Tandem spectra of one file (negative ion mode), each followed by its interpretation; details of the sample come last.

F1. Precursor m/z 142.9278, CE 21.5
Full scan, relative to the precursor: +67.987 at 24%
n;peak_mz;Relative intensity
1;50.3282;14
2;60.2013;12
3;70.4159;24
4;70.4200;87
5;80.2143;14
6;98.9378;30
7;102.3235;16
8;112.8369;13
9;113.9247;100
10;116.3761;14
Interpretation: Reads as inorganic or metal-containing ion. A better scan would help confirm this. Confidence 0.78. It comes off at 1212 s.

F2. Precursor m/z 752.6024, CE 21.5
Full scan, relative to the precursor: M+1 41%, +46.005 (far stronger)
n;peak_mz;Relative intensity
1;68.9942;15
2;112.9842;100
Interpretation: Tentative composition C42H83NNaO8-. This ion alone may not settle the call. It comes off at 1213 s.

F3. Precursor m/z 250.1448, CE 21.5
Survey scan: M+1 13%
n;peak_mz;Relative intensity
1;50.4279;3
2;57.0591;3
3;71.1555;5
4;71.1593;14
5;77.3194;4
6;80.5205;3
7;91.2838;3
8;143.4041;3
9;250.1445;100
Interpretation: Reads as inorganic or metal-containing ion. A better scan would help confirm this. Confidence 0.78. It comes off at 1214 s.

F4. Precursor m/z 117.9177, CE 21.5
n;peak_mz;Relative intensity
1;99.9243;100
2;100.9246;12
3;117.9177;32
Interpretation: Reads as inorganic or metal-containing ion. A better scan would help confirm this. Confidence 0.78. The spectrum may be mixed. It comes off at 1215 s.

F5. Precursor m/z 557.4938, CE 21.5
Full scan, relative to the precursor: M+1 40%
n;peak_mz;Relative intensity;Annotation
1;57.0573;1;
2;61.9417;1;
3;61.9452;6;
4;69.0074;3;
5;513.5037;10;C36H65O- (loss of CO2)
6;557.4939;100;precursor
Interpretation: Tentative composition C37H65O3-. Confidence 0.63. It comes off at 1217 s.
Chance of each structure for C37H66O3 [M-H]-: 2-[(3,5-ditert-butyl-4-hydroxyphenyl)methyl]docosanoic acid, CCCCCCCCCCCCCCCCCCCCC(Cc1cc(C(C)(C)C)c(O)c(C(C)(C)C)c1)C(=O)O, p=0.11 | Epomusenin A, CCCCCCCCCCCCC=CCCC1OC1CCCCCCCCCCCCCCC1=CC(C)OC1=O, p=0.03 | other, p=0.86

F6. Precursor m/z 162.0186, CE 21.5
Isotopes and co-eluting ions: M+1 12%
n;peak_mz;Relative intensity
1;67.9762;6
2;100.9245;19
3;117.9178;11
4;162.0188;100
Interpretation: Reads as inorganic or metal-containing ion. A better scan would help confirm this. Confidence 0.78. It comes off at 1219 s.

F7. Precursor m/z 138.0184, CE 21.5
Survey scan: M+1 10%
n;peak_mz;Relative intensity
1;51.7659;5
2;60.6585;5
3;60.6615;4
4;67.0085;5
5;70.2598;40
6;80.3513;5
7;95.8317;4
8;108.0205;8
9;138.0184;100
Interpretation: Reads as inorganic or metal-containing ion. A better scan would help confirm this. Confidence 0.78. It comes off at 1220 s.

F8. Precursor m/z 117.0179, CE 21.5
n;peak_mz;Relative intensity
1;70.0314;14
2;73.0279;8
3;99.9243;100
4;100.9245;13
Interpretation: Reads as inorganic or metal-containing ion. Confidence 0.80. The spectrum may be mixed. It comes off at 1225 s.

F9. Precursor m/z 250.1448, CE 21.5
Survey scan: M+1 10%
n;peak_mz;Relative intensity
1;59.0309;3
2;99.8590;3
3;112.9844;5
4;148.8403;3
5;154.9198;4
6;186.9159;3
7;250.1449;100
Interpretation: Reads as inorganic or metal-containing ion. A better scan would help confirm this. Confidence 0.78. It comes off at 1225 s.

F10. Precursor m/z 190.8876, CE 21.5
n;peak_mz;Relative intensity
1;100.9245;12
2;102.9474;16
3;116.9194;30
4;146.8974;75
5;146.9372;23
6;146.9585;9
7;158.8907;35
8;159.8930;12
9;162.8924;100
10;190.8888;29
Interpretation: Reads as inorganic or metal-containing ion. Confidence 0.80. The spectrum may be mixed. It comes off at 1225 s.

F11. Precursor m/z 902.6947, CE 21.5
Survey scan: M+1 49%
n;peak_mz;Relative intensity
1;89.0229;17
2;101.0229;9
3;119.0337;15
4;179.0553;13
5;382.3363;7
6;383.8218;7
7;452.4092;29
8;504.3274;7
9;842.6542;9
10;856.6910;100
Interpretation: Ion formula C50H96NO12-; adduct and structure open. It comes off at 1225 s.

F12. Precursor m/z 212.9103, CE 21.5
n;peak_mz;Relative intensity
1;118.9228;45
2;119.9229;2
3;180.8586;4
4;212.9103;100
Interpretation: Reads as inorganic or metal-containing ion. Confidence 0.80. It comes off at 1225 s.

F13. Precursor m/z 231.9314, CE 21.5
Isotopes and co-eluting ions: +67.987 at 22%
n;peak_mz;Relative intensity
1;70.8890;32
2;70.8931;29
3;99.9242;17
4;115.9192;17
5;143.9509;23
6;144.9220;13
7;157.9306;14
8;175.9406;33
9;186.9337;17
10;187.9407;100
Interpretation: Reads as inorganic or metal-containing ion. Confidence 0.80. It comes off at 1225 s.

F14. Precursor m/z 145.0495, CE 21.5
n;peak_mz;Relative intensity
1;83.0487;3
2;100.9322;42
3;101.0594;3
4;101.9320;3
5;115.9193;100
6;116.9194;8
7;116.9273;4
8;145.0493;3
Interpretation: Reads as inorganic or metal-containing ion. Confidence 0.80. The spectrum may be mixed. It comes off at 1226 s.

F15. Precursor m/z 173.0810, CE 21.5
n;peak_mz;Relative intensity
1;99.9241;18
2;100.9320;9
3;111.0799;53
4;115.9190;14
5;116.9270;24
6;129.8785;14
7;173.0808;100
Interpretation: Reads as inorganic or metal-containing ion. A better scan would help confirm this. Confidence 0.78. It comes off at 1226 s.

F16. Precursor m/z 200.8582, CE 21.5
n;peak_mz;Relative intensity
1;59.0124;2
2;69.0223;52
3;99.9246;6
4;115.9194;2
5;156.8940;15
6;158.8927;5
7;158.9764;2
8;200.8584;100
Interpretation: Reads as inorganic or metal-containing ion. A better scan would help confirm this. Confidence 0.78. It comes off at 1227 s.

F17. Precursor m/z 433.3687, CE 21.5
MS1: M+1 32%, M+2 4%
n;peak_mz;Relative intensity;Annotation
1;70.8507;5;
2;192.7437;1;
3;389.3782;6;C27H49O- (loss of CO2)
4;433.3687;100;precursor
Interpretation: Ion formula C28H49O3-; adduct and structure open. A better scan would help confirm this. Confidence 0.96. It comes off at 1227 s.

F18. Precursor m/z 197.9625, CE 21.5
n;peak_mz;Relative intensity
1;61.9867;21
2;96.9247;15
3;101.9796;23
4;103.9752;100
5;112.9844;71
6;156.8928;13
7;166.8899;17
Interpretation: Reads as inorganic or metal-containing ion. Confidence 0.80. It comes off at 1227 s.

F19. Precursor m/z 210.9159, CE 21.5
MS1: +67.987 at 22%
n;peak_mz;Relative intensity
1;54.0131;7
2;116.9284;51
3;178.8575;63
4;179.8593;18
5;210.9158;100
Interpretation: Reads as inorganic or metal-containing ion. Confidence 0.80. It comes off at 1227 s.

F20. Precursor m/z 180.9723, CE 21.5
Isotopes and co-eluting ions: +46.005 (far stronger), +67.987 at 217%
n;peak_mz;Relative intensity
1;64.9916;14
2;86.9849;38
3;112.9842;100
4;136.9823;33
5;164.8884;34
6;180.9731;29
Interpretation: Reads as inorganic or metal-containing ion. Confidence 0.80. It comes off at 1227 s.

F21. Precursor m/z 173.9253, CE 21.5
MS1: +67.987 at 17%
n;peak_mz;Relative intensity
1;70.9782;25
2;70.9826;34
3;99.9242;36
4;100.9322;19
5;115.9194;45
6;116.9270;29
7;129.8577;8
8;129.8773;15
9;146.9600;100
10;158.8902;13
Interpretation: Reads as inorganic or metal-containing ion. Confidence 0.80. It comes off at 1227 s.

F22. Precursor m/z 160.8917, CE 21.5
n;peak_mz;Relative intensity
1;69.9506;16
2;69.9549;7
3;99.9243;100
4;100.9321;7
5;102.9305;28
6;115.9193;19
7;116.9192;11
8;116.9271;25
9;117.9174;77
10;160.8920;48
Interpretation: Reads as inorganic or metal-containing ion. Confidence 0.80. The spectrum may be mixed. It comes off at 1227 s.

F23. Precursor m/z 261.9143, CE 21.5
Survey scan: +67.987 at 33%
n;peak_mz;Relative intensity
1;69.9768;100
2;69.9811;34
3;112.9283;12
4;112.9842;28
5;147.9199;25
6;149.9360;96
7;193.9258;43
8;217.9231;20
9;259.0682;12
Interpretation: Reads as inorganic or metal-containing ion. Confidence 0.80. It comes off at 1228 s.

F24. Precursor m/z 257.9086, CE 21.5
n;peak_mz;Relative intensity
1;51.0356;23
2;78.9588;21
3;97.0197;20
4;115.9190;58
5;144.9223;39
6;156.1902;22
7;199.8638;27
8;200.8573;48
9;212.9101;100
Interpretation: Reads as inorganic or metal-containing ion. Confidence 0.80. It comes off at 1228 s.

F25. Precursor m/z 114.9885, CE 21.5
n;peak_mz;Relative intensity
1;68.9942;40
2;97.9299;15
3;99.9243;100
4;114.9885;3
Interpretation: Reads as inorganic or metal-containing ion. A better scan would help confirm this. Confidence 0.78. The spectrum may be mixed. It comes off at 1228 s.

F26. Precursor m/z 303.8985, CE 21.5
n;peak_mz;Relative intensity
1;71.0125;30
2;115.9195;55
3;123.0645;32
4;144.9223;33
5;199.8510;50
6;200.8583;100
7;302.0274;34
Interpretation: Reads as inorganic or metal-containing ion. Confidence 0.80. It comes off at 1228 s.

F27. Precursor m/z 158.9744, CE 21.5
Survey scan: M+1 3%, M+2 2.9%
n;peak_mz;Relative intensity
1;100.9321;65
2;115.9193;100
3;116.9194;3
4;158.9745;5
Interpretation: Reads as inorganic or metal-containing ion. Confidence 0.80. It comes off at 1229 s.

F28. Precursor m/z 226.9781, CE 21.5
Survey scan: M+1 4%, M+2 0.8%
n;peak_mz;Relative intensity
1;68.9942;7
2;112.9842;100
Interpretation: Reads as inorganic or metal-containing ion. A better scan would help confirm this. Confidence 0.78. It comes off at 1229 s.

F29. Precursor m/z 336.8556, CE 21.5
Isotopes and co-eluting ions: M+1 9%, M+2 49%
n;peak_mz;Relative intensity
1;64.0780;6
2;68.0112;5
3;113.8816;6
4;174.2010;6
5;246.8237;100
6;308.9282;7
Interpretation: Reads as inorganic or metal-containing ion. Confidence 0.65. It comes off at 1229 s.

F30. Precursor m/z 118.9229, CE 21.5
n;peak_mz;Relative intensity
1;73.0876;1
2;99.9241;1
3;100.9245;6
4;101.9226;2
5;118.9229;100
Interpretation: Reads as inorganic or metal-containing ion. Confidence 0.80. It comes off at 1230 s.

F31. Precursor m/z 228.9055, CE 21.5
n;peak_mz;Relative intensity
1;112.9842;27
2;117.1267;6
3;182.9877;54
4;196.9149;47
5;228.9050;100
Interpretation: Reads as inorganic or metal-containing ion. Confidence 0.80. The spectrum may be mixed. It comes off at 1230 s.

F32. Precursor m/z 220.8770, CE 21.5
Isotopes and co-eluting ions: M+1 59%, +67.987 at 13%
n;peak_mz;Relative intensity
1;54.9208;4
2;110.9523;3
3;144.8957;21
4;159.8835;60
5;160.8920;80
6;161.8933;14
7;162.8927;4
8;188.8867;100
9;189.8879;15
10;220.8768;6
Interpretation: Reads as inorganic or metal-containing ion. Confidence 0.80. It comes off at 1231 s.

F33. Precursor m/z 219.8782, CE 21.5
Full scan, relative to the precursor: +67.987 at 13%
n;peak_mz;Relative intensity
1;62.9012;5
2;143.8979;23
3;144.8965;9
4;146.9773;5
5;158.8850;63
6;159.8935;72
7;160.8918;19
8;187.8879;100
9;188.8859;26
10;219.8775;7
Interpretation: Reads as inorganic or metal-containing ion. Confidence 0.80. It comes off at 1231 s.

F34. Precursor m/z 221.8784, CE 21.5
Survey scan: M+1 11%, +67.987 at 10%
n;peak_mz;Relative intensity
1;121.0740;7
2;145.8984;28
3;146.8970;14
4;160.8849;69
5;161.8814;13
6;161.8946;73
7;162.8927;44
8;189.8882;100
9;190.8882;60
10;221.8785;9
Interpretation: Reads as inorganic or metal-containing ion. Confidence 0.80. It comes off at 1231 s.

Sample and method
Source: Solanum lycopersicum
MS platform: Thermo Q Exactive Plus Orbitrap
Run details: method: C30 reversed phase, negative mode; extract: isopropanol/chloroform/methanol lipid extraction; strain: Moneymaker; treatment: hypoxia (48 h waterlogging); material: roots
Data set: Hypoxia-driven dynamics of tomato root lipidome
